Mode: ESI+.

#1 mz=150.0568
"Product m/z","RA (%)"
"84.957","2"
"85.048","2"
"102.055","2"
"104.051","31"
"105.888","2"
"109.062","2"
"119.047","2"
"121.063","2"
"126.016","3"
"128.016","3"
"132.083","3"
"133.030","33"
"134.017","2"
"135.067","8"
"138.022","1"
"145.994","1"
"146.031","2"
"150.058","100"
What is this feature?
Precursor loses NH3 to 133.030, CH2O2 to 104.051. By mass alone: 102.055 C4H8NO2+. Formula: undetermined. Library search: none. tR 0.3 min.

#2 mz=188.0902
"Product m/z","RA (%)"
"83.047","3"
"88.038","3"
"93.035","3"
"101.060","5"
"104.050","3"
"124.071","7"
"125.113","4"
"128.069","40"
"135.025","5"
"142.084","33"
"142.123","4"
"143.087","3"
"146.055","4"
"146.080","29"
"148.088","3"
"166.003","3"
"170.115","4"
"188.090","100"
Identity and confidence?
Ion C8H14NO4+, likely [M+H]+ of C8H13NO4; structure open. tR 0.4 min.
Peak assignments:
- 83.047 = C5H7O+
- 88.038 = C3H6NO2+
- 101.060 = C5H9O2+ loss of C3H5NO2
- 104.050 = C7H6N+ loss of CH8O4
- 128.069 = C6H10NO2+ loss of C2H4O2
- 142.084 = C7H12NO2+ loss of CH2O2
- 146.080 = C6H12NO3+ loss of C2H2O
- 188.090 = C8H14NO4+ precursor

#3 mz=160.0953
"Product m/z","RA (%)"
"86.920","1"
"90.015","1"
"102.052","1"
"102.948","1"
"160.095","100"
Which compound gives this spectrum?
Best ion formula, uncertain: C7H14NO3+. This scan alone may not settle the call. tR 0.3 min.

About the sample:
Sample origin: Citrus sinensis
Instrument: maXis 4G
Preparation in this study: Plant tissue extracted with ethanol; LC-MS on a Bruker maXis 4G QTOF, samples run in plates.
Strain: Temple
Genotype: rootstock: Cleopatra Mandarin
Hlb disease rating: 3
Material: Leaf
Study: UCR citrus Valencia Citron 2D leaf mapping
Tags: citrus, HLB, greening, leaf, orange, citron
